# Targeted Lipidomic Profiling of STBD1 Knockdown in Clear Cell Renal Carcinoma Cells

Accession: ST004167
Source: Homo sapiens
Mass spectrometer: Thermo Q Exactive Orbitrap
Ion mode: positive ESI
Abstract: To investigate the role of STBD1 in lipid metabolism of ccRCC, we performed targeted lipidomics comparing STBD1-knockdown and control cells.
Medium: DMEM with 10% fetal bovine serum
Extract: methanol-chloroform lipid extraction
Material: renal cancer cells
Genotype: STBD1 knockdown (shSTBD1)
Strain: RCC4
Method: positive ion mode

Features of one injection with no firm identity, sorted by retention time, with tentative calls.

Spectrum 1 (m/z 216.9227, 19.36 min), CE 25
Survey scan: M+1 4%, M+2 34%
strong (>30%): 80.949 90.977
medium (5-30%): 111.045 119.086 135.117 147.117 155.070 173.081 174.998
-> Probably not a sample metabolite as such: salt cluster ion, C2H2O4ClNa4+. (p = 0.97)

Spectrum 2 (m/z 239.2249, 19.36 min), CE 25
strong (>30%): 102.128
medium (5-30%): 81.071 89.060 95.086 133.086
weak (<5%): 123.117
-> Small ions: 102.128 C6H16N+. The spectrum may be mixed.

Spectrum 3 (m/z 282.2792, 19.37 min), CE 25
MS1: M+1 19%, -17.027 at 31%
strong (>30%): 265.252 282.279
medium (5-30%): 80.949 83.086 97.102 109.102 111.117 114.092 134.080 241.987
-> The ion is C18H36NO+. (p = 0.99).
Peak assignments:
  83.086 C6H11+ (loss of C12H25NO)
  97.102 C7H13+ (loss of C11H23NO)
  109.102 C8H13+ (loss of C10H23NO)
  111.117 C8H15+ (loss of C10H21NO)
  114.092 C6H12NO+ (loss of C12H24)
  282.279 C18H36NO+ precursor

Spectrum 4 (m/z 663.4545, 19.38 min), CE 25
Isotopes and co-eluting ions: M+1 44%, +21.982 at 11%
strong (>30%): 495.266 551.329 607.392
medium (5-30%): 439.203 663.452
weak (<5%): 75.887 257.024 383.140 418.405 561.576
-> Likely Tris(2,4-di-tert-butylphenyl)phosphate, CC(C)(C)c1ccc(OP(=O)(Oc2ccc(C(C)(C)C)cc2C(C)(C)C)Oc2ccc(C(C)(C)C)cc2C(C)(C)C)c(C(C)(C)C)c1 (C42H63O4P, [M+H]+).

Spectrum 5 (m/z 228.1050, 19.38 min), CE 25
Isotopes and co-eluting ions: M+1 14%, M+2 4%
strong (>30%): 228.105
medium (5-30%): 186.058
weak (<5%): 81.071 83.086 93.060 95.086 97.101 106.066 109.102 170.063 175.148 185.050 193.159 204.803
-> Best ion formula, uncertain: C11H18NO2S+. This spectrum alone may not be enough to confirm it. (p = 0.70).
Peak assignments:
  81.071 C6H9+ (loss of C5H9NO2S)
  83.086 C6H11+ (loss of C5H7NO2S)
  95.086 C7H11+ (loss of C4H7NO2S)
  97.101 C7H13+ (loss of C4H5NO2S)
  106.066 C7H8N+ (loss of C4H10O2S)
  109.102 C8H13+ (loss of C3H5NO2S)
  186.058 C8H12NO2S+ (loss of C3H6)
  228.105 C11H18NO2S+ precursor

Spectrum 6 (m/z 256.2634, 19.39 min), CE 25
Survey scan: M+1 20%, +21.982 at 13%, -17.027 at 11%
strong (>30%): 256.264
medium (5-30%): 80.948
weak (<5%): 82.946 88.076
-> Best ion formula, uncertain: C16H34NO+. Another ion of the same compound would help confirm this.

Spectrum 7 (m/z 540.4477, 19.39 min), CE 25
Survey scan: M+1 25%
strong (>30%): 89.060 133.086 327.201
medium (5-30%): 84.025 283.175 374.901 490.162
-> Tentatively CCCCCCCCCCCCCCOCCOCCOCCOCCOCCOCCOCCO or a related isomer (C28H58O8, [M+NH4]+). Likely class: Organooxygen compounds. (p = 0.57).
Structure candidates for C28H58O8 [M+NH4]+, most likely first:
  CCCCCCCCCCCCCCOCCOCCOCCOCCOCCOCCOCCO, p=0.57
  not listed, p=0.43

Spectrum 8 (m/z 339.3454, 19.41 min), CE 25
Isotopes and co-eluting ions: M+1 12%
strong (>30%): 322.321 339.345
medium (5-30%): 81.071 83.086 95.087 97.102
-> The ion is C22H44NO+. What was isolated is the M+1 isotope of that ion. (p = 0.98)

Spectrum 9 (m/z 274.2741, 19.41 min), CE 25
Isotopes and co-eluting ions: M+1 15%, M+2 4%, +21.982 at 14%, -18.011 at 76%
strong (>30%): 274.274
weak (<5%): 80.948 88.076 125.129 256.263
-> The ion is C16H36NO2+. This scan alone may not settle the call.

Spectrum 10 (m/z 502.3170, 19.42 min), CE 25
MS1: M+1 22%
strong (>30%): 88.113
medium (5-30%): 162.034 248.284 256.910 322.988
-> Small ions: 88.113 C5H14N+. Ranked ion formulas (unconfirmed): C29H44NO6+ (score 0.43, explains 55%).

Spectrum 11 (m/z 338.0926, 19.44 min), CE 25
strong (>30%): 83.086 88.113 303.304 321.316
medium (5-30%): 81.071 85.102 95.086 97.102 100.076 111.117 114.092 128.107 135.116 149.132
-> Small ions: 128.107 C7H14NO+, 114.092 C6H12NO+, 111.117 C8H15+, 100.076 C5H10NO+, 97.102 C7H13+, 95.086 C7H11+, 88.113 C5H14N+, 85.102 C6H13+, 83.086 C6H11+, 81.071 C6H9+. The spectrum may be mixed.

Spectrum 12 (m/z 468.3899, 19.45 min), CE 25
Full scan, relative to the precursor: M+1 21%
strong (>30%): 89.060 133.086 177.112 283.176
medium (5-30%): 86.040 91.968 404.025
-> C24H54NO7+; most likely C24H50O7 as [M+NH4]+. No structure assigned. Likely class: Organooxygen compounds. (p = 0.87).
Peak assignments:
  283.176 C12H27O7+ (loss of C12H27N)
Structure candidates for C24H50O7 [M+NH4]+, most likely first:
  Hexaethylene glycol monododecyl ether, CCCCCCCCCCCCOCCOCCOCCOCCOCCOCCO, p=0.15
  CCCCCCCCCCC(C)OCCOCCOCCOCCOCCOCCO (in silico), p=0.05
  CCCCCCCC(CCCC)OCCOCCOCCOCCOCCOCCO, p=0.04
  not listed, p=0.76

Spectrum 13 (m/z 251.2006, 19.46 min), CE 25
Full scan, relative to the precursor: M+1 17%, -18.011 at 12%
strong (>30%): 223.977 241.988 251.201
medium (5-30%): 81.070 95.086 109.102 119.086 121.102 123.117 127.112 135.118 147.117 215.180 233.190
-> The ion is C16H27O2+.

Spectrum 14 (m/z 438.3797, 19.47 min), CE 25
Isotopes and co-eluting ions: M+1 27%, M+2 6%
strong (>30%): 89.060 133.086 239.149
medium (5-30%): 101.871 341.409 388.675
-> Best ion formula, uncertain: C23H52NO6+. This scan alone may not settle the call.

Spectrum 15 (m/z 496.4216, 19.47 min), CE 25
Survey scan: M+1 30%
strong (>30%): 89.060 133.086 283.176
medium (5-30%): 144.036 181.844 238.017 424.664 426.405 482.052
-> C26H58NO7+; most likely C26H54O7 as [M+NH4]+. No structure assigned. (p = 0.87).
Peak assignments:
  283.176 C12H27O7+
Structure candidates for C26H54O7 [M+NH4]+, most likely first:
  3,6,9,12,15,18-Hexaoxadotriacontan-1-ol, CCCCCCCCCCCCCCOCCOCCOCCOCCOCCOCCO, p=0.30
  CCCCCCCCCCCCC(C)OCCOCCOCCOCCOCCOCCO (in silico), p=0.07
  not listed, p=0.63

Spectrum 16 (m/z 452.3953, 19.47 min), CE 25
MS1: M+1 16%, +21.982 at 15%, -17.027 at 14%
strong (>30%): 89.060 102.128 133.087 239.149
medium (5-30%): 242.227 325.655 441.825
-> Best ion formula, uncertain: C24H54NO6+. (p = 0.85)

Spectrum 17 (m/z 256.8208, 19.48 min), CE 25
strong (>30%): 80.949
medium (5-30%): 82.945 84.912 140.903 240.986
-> Likely inorganic or metal-containing ion. (p = 0.65)

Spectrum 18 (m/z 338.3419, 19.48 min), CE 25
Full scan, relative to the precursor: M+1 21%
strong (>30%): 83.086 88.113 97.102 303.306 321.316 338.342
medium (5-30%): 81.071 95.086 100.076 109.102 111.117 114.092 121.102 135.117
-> C22H44NO+; most likely C22H43NO as [M+H]+. No structure assigned. (p = 0.95).
Peak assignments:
  81.071 C6H9+
  83.086 C6H11+
  88.113 C5H14N+
  95.086 C7H11+
  97.102 C7H13+
  100.076 C5H10NO+
  109.102 C8H13+
  111.117 C8H15+
  114.092 C6H12NO+
  121.102 C9H13+
  135.117 C10H15+
  303.306 C22H39+ (loss of H2O + NH3)
  321.316 C22H41O+ (loss of NH3)
  338.342 C22H44NO+ precursor

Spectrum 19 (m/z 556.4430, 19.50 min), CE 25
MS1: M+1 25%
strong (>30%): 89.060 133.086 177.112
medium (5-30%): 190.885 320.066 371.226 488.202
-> Tentatively Octaethylene glycol monododecyl ether, CCCCCCCCCCCCOCCOCCOCCOCCOCCOCCOCCOCCO or a related isomer (C28H58O9, [M+NH4]+). Likely class: Organooxygen compounds. This scan alone may not settle the call. (p = 0.65).
Peak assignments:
  89.060 C4H9O2+
  133.086 C6H13O3+
  177.112 C8H17O4+
Structure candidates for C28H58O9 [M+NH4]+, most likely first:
  Octaethylene glycol monododecyl ether, CCCCCCCCCCCCOCCOCCOCCOCCOCCOCCOCCOCCO, p=0.65
  not listed, p=0.35

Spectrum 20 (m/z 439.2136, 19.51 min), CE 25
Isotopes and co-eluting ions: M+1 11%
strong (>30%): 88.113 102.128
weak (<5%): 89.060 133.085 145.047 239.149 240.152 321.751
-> Small ions: 102.128 C6H16N+, 88.113 C5H14N+.

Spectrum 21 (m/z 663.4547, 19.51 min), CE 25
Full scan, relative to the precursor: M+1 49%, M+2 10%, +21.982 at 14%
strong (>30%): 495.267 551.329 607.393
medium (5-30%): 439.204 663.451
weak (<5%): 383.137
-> Likely Tris(2,4-di-tert-butylphenyl)phosphate, CC(C)(C)c1ccc(OP(=O)(Oc2ccc(C(C)(C)C)cc2C(C)(C)C)Oc2ccc(C(C)(C)C)cc2C(C)(C)C)c(C(C)(C)C)c1 (C42H63O4P, [M+H]+).

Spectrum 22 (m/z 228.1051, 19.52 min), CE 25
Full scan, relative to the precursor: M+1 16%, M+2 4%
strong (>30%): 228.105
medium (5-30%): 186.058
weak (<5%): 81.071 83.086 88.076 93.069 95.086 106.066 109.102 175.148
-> Neutral losses: C3H6 to 186.058. Small ions: 109.102 C8H13+, 106.066 C7H8N+, 95.086 C7H11+, 88.076 C4H10NO+, 83.086 C6H11+, 81.071 C6H9+.

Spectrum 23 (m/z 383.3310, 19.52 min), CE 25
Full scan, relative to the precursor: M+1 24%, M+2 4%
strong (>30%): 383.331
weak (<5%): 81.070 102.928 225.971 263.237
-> Best ion formula, uncertain: C27H43O+. (p = 0.88).
Peak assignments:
  81.070 C6H9+
  263.237 C18H31O+ (loss of C9H12)
  383.331 C27H43O+ precursor
Structure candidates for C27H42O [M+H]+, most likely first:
  3,5-cholestadien-7-one, CC(C)CCCC(C)C1CCC2C3C(=O)C=C4C=CCCC4(C)C3CCC12C, p=0.30
  not listed, p=0.70

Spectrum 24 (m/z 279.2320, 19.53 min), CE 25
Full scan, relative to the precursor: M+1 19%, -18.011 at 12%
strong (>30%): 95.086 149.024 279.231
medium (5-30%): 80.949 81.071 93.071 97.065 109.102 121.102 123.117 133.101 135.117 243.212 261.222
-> Neutral losses: H2O to 261.222, 2 H2O to 243.212. Small ions: 133.101 C10H13+, 123.117 C9H15+, 121.102 C9H13+, 109.102 C8H13+, 97.065 C6H9O+, 95.086 C7H11+, 93.071 C7H9+, 81.071 C6H9+.

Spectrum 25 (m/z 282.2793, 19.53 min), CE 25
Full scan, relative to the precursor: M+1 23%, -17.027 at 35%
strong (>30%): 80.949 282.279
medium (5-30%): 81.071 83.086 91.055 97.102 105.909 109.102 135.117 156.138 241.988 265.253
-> Best ion formula, uncertain: C18H36NO+. (p = 0.73).
Peak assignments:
  81.071 C6H9+
  83.086 C6H11+ (loss of C12H25NO)
  91.055 C7H7+ (loss of C11H29NO)
  97.102 C7H13+ (loss of C11H23NO)
  109.102 C8H13+ (loss of C10H23NO)
  135.117 C10H15+ (loss of C8H21NO)
  265.253 C18H33O+ (loss of NH3)
  282.279 C18H36NO+ precursor

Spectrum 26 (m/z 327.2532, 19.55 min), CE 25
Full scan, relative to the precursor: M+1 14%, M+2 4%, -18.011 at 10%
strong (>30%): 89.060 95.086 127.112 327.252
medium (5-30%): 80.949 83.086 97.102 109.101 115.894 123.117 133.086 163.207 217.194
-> Ranked ion formulas (unconfirmed): C19H35O4+ (score 0.81, explains 58%). If right, neutral C19H34O4, [M+H]+. If C19H35O4+: main product ions: 127.112 C8H15O+, 123.117 C9H15+, 109.101 C8H13+, 97.102 C7H13+, 95.086 C7H11+, 83.086 C6H11+.

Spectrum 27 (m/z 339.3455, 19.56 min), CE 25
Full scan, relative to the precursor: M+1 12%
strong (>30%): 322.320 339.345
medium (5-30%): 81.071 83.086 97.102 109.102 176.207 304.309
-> The ion is C22H44NO+. Likely class: Fatty Acyls. What was isolated is the M+1 isotope of that ion. (p = 0.98)

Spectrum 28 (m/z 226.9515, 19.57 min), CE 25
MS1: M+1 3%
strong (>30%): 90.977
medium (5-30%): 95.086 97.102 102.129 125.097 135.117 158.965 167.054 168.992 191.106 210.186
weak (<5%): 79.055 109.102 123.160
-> Probably not a sample metabolite as such: salt cluster ion, C3HO4F3Na3+. (p = 0.97)

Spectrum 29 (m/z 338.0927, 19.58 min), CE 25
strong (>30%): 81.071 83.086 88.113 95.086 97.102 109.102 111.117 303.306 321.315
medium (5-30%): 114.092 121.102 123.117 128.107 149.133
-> Small ions: 128.107 C7H14NO+, 123.117 C9H15+, 121.102 C9H13+, 114.092 C6H12NO+, 111.117 C8H15+, 109.102 C8H13+, 97.102 C7H13+, 95.086 C7H11+, 88.113 C5H14N+, 83.086 C6H11+, 81.071 C6H9+. The spectrum may be mixed.
